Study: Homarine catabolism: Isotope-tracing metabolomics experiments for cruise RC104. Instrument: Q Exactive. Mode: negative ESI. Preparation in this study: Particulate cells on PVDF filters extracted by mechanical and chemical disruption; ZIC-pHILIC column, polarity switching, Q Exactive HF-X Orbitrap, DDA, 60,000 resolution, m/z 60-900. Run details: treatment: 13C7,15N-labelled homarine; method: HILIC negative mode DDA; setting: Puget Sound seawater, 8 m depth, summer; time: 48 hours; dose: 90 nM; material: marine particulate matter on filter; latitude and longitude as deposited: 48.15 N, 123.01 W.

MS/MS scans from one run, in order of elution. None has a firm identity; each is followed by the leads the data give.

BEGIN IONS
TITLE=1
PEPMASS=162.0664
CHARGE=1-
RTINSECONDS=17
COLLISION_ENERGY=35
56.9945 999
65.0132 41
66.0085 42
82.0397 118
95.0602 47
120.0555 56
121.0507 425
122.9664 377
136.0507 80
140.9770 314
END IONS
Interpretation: Fragments with one fitting formula: 121.0507 C5H5N4-, 120.0555 C6H6N3-, 82.0397 C3H4N3-.

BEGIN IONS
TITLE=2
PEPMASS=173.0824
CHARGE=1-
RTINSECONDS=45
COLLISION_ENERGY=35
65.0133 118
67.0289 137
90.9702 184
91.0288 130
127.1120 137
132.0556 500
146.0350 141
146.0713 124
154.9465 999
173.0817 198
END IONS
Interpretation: Fragments with one fitting formula: 132.0556 C7H6N3-, 91.0288 C5H3N2-, 67.0289 C3H3N2-. The spectrum may be mixed.

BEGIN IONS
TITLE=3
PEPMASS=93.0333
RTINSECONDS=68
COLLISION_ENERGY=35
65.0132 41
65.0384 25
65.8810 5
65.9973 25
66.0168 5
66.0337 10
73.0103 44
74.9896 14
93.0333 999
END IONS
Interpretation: Losses from the precursor: CO to 65.0384. Fragments with one fitting formula: 65.0384 C5H5-.

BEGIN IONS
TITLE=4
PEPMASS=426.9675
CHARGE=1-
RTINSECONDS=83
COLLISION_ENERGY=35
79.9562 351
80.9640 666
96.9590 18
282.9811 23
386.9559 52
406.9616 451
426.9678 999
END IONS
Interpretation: Reads as inorganic or metal-containing ion. Estimated probability 0.80.

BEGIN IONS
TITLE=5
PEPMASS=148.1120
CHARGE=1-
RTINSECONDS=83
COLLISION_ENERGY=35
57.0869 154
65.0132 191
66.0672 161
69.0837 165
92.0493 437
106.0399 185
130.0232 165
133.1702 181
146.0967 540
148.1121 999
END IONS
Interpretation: Ion C10H14N-, likely [M-H]- of C10H15N; structure open.

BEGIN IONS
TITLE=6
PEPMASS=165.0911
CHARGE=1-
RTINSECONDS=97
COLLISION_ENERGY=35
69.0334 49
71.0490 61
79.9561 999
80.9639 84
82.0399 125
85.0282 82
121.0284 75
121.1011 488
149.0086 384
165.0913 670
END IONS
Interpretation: Losses from the precursor: CO2 to 121.1011. Fragments with one fitting formula: 121.1011 C9H13-, 85.0282 C4H5O2-.

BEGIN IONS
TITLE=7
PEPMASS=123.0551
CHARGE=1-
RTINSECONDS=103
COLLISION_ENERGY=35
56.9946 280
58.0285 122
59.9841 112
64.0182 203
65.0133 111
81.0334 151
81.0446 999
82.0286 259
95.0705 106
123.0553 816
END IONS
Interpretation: Losses from the precursor: C2H2O to 81.0446. Fragments with one fitting formula: 82.0286 C4H4NO-, 81.0446 C4H5N2-, 64.0182 C4H2N-. The spectrum may be mixed.

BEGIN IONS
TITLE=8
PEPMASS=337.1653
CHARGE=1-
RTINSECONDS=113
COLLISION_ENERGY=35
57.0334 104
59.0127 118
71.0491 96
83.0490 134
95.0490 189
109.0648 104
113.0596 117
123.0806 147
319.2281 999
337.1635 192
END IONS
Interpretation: Best ion formula, uncertain: C18H25O6-.

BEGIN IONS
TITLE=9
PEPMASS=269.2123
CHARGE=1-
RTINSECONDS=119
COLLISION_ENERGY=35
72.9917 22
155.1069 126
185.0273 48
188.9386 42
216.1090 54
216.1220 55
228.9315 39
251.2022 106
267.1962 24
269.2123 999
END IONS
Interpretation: Fragments with one fitting formula: 155.1069 C9H15O2-, 72.9917 C2HO3-.

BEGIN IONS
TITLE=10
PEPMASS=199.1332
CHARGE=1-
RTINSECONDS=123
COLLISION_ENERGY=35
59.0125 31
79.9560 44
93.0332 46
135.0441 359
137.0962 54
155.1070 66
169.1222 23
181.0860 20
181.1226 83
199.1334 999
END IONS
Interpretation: Best ion formula, uncertain: C11H19O3-. The spectrum may be mixed.

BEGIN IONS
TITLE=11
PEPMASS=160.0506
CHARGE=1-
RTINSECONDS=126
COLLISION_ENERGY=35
65.0133 114 C3HN2- loss of C5H5NO
78.9176 42
80.9156 123
91.0289 33
117.0446 999 C7H5N2- loss of HNCO
118.0398 22
133.0398 62 C7H5N2O- loss of HCN
133.0510 80
160.0509 83 C8H6N3O- precursor
END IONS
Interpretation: Ion C8H6N3O-, likely [M-H]- of C8H7N3O; structure open. Estimated probability 0.73.

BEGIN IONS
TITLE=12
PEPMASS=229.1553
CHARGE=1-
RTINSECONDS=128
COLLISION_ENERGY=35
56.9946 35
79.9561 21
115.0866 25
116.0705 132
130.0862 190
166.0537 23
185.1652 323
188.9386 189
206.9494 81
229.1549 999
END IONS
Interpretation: Fragments with one fitting formula: 130.0862 C6H12NO2-, 116.0705 C5H10NO2-, 115.0866 C5H11N2O-.

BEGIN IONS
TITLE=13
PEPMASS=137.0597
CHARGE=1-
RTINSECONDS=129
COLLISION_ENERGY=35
65.9973 49
69.0139 21
81.0334 26
93.0334 999 C6H5O- loss of C2H4O
108.0204 91
111.8926 24
137.0597 109 C8H9O2- precursor
END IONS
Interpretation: Ion C8H9O2-, likely [M-H]- of C8H10O2; structure open. Estimated probability 0.83.
Chance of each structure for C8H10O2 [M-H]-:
0.28 4-Hydroxyphenylethanol, OCCc1ccc(O)cc1
0.13 2-Phenoxyethanol, OCCOc1ccccc1
0.59 other

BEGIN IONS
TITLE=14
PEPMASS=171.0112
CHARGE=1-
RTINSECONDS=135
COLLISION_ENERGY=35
79.9561 85
107.0490 97 C7H7O- loss of O2S
127.1117 10
143.1178 5
171.0112 999 C7H7O3S- precursor
END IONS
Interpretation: [M-H]- of C7H8O3S, probably p-Toluenesulfonic acid, Cc1ccc(S(=O)(=O)O)cc1. Estimated probability 0.87.
Chance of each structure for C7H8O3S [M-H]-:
0.87 p-Toluenesulfonic acid, Cc1ccc(S(=O)(=O)O)cc1
0.05 2-Methylbenzenesulfonic acid, Cc1ccccc1S(=O)(=O)O
0.08 other

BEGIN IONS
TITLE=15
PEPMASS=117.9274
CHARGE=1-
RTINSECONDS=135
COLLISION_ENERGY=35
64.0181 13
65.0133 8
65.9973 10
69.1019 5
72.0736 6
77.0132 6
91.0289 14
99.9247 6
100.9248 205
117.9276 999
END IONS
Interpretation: No annotation.
